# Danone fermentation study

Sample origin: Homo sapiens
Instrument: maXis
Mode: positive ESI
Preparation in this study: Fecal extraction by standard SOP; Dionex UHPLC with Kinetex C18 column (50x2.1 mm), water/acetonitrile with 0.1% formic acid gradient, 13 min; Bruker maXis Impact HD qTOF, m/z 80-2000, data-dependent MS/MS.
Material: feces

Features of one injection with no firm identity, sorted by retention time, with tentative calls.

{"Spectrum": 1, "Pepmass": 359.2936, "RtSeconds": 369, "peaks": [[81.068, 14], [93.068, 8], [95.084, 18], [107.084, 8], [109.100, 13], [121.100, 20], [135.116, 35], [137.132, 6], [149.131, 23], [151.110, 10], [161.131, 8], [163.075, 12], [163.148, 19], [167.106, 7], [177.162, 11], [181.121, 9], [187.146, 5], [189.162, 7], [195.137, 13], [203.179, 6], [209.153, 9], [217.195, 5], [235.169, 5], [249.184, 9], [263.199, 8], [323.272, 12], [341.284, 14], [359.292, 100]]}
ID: [M+H-H2O]+ of C24H40O3; best candidate, uncertain: Lithocholic acid, CC(CCC(=O)O)C1CCC2C3CCC4CC(O)CCC4(C)C3CCC12C. Likely class: Steroids and steroid derivatives.
Ranked candidates for C24H40O3 [M+H-H2O]+: 0.52 Lithocholic acid, CC(CCC(=O)O)C1CCC2C3CCC4CC(O)CCC4(C)C3CCC12C; 0.04 CC(CCC(=O)O)C1CCC2C3CCC4(O)CCCCC4(C)C3CCC12C; 0.04 CC(CCC(=O)O)C1CCC2C3CCC4CCCC(O)C4(C)C3CCC12C; 0.40 other

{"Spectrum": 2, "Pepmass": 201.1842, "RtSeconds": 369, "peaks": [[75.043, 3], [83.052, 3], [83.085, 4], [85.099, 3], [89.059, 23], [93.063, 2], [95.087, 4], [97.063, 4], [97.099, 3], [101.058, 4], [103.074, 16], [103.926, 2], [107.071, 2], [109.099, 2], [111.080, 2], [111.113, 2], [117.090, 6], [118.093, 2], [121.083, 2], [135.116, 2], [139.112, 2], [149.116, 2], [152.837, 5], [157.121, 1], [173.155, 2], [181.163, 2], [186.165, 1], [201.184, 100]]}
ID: Ion C12H25O2+, likely [M+H]+ of C12H24O2; structure open. Likely class: Fatty Acyls.
Ranked candidates for C12H24O2 [M+H]+: 0.30 Dodecanoic acid, CCCCCCCCCCCC(=O)O; 0.14 Ethyl decanoate, CCCCCCCCCC(=O)OCC; 0.56 other

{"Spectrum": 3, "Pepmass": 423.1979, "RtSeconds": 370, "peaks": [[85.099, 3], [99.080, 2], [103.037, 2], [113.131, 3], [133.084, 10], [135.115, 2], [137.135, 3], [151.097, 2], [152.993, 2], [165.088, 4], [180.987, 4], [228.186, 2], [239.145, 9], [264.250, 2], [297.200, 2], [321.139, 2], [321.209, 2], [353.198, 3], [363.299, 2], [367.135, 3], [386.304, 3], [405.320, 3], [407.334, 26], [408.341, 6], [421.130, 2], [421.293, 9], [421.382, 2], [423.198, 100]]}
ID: Ion formula probably C20H32NaO8+. A better scan would help confirm this.

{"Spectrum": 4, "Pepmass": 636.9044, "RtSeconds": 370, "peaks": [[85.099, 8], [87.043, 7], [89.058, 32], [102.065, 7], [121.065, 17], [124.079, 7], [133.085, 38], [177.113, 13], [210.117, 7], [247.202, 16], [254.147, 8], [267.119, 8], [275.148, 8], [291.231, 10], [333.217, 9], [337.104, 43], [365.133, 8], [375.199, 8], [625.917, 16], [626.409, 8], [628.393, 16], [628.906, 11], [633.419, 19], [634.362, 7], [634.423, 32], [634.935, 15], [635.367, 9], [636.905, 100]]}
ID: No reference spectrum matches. No confident formula. Low-mass fragments fit 133.085 C6H13O3+, 121.065 C8H9O+, 102.065 C3H8N3O+, 87.043 C4H7O2+. Possible markers: 133.085 (polyethylene glycol unit).

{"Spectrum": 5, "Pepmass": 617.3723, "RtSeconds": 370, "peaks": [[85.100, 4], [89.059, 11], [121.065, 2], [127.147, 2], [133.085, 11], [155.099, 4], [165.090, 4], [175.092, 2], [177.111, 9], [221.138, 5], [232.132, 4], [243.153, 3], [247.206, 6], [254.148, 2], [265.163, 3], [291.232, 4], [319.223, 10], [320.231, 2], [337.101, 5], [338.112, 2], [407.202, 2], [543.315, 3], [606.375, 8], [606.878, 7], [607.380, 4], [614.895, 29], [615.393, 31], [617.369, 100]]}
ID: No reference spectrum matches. No confident formula. Low-mass fragments fit 165.090 C10H13O2+, 133.085 C6H13O3+, 127.147 C9H19+, 89.059 C4H9O2+, 85.100 C6H13+. Possible markers: 133.085 (polyethylene glycol unit), 89.059 (polyethylene glycol unit).

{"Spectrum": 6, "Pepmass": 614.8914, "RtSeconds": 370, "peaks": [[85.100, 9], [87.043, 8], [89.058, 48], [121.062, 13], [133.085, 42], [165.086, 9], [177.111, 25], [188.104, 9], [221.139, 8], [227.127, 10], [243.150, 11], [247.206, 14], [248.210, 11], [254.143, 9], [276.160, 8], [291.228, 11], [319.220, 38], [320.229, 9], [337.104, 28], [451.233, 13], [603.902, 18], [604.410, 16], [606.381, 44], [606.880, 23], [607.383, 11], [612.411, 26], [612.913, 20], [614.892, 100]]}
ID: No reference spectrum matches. No confident formula. Low-mass fragments fit 87.043 C4H7O2+, 85.100 C6H13+.

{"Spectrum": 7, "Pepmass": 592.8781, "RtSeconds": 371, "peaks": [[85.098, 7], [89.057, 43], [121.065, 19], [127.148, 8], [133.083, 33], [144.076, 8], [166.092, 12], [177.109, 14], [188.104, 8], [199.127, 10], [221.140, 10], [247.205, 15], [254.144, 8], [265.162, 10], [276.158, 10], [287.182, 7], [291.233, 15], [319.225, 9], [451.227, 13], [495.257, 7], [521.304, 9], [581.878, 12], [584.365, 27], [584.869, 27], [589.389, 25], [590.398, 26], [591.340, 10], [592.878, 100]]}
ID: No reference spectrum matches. No confident formula. Low-mass fragments fit 144.076 C5H10N3O2+, 127.148 C9H19+.

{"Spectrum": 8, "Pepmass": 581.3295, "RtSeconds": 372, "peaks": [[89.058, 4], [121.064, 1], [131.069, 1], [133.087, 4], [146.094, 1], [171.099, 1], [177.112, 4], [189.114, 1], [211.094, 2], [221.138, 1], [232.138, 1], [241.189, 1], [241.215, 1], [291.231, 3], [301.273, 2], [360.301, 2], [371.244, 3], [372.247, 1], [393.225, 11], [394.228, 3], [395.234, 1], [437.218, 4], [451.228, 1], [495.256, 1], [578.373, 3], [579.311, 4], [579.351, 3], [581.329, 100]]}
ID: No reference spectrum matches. No confident formula. Low-mass fragments fit 131.069 C6H11O3+, 121.064 C8H9O+.

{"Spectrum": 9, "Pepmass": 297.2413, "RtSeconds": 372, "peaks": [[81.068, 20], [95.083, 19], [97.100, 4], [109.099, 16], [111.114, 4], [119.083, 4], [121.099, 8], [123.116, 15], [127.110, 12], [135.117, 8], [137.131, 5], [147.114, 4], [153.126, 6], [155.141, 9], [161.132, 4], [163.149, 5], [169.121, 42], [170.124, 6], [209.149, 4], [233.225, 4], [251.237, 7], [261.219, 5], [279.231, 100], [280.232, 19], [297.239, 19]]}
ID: The ion is C18H33O3+. A better scan would help confirm this.

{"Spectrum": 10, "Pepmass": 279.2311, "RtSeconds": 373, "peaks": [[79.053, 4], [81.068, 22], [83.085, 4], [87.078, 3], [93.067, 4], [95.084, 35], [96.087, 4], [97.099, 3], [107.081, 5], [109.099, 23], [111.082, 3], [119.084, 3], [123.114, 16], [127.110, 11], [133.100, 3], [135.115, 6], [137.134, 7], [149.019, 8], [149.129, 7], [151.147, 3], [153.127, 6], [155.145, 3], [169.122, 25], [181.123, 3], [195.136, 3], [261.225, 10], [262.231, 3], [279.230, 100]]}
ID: The ion is C18H31O2+. A better scan would help confirm this.

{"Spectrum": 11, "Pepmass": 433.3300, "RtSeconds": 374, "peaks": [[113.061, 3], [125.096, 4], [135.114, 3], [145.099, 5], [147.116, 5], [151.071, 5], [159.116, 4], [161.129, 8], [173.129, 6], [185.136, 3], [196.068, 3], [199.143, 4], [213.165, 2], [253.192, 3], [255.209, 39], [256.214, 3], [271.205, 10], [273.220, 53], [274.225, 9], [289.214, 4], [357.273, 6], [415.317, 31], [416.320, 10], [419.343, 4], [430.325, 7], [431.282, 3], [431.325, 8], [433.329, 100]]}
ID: The ion is C27H45O4+. A better scan would help confirm this.
Ranked candidates for C27H44O4 [M+H]+: 0.13 CC1COC(C2(O)OC3CC4C5CCC6CC(O)CCC6(C)C5CCC4(C)C3C2C)C1; 0.10 CC1COC2(OC3CC4C5CCC6CC(O)CCC6(C)C5CCC4(C)C3C2C)C1CO; 0.04 Barbourgenin, CC1C2C(CC3C4CCC5CC(O)CCC5(C)C4CCC32C)OC12CCC(CO)CO2; 0.04 CC1COC2(OC3CC4C5CCC6CC(O)CCC6(C)C5CCC4(C)C3C2C)C(O)C1; 0.69 other

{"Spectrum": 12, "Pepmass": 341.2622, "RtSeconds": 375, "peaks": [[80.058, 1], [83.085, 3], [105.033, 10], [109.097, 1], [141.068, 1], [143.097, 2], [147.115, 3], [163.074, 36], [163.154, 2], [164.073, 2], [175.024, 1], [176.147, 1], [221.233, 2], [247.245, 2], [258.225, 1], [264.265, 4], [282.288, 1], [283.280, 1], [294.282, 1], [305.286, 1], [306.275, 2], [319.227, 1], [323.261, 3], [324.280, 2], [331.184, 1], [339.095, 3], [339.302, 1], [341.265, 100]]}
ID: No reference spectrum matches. No confident formula. Low-mass fragments fit 163.154 C6H19N4O+, 83.085 C6H11+.

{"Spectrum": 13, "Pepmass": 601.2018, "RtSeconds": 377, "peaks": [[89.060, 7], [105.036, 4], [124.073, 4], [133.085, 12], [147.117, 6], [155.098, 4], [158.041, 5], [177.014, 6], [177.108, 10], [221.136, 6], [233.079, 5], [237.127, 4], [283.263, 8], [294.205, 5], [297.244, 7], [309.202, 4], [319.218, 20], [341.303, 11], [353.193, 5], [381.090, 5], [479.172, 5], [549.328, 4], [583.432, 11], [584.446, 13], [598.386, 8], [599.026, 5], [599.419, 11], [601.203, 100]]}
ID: Ion formula probably C32H34NaO10+. A better scan would help confirm this.

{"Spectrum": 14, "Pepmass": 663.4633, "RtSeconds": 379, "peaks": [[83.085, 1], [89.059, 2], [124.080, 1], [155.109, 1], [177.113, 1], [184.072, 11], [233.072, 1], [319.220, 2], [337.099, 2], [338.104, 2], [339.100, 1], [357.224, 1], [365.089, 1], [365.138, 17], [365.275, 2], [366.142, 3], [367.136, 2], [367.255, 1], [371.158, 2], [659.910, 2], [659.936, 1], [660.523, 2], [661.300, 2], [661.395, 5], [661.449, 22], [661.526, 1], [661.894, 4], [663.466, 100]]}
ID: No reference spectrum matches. No confident formula. Low-mass fragments fit 89.059 C4H9O2+, 83.085 C6H11+.

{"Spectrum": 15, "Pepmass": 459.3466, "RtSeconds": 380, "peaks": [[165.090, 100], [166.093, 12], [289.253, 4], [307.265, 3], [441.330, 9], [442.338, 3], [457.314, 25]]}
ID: Ion formula probably C29H47O4+.

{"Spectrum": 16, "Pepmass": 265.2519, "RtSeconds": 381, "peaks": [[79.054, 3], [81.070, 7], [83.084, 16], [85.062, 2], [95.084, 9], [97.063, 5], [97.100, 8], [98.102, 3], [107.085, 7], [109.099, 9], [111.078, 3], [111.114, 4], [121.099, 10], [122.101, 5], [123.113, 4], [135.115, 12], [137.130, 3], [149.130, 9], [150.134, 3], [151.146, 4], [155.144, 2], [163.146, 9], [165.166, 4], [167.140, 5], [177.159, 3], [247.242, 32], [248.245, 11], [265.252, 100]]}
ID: The ion is C18H33O+. A better scan would help confirm this.

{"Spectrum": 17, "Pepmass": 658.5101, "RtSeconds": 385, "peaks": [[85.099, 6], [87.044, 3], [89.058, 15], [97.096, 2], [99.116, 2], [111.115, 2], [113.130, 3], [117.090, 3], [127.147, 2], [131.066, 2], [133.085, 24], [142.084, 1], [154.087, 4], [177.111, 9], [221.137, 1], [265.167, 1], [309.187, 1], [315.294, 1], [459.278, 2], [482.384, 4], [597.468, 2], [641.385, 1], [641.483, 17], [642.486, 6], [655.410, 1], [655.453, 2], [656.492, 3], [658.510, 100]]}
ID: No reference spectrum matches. No confident formula. Low-mass fragments fit 133.085 C6H13O3+, 127.147 C9H19+, 99.116 C7H15+. Possible markers: 133.085 (polyethylene glycol unit).

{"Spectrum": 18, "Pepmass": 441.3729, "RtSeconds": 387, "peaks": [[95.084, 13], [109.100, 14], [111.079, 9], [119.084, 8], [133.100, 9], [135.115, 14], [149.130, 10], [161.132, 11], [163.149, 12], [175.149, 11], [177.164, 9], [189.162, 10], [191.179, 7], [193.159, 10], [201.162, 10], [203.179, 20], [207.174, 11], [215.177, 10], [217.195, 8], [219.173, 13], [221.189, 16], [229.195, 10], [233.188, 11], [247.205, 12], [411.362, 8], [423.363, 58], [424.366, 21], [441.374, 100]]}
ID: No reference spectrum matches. No confident formula. Low-mass fragments fit 161.132 C12H17+, 135.115 C10H15+, 133.100 C10H13+, 119.084 C9H11+, 109.100 C8H13+, 95.084 C7H11+.

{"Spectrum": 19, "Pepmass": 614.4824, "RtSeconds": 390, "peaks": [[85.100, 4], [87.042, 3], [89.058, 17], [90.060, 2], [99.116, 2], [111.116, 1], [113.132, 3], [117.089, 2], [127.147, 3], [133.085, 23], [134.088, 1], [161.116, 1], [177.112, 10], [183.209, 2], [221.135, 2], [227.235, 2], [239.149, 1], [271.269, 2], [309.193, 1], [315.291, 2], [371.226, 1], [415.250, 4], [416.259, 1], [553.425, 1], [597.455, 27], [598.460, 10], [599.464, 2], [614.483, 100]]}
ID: Tentatively CCCCCCCCCCCCCOCCOCCOCCOCCOCCOCCOCCOCCOCCO or a related isomer (C31H64O10, [M+NH4]+). Likely class: Organooxygen compounds.
Ranked candidates for C31H64O10 [M+NH4]+: 0.37 CCCCCCCCCCCCCOCCOCCOCCOCCOCCOCCOCCOCCOCCO; 0.06 CC(C)CCCCCCCCCCOCCOCCOCCOCCOCCOCCOCCOCCOCCO; 0.04 CCCCCCCCCCC(C)COCCOCCOCCOCCOCCOCCOCCOCCOCCO; 0.53 other
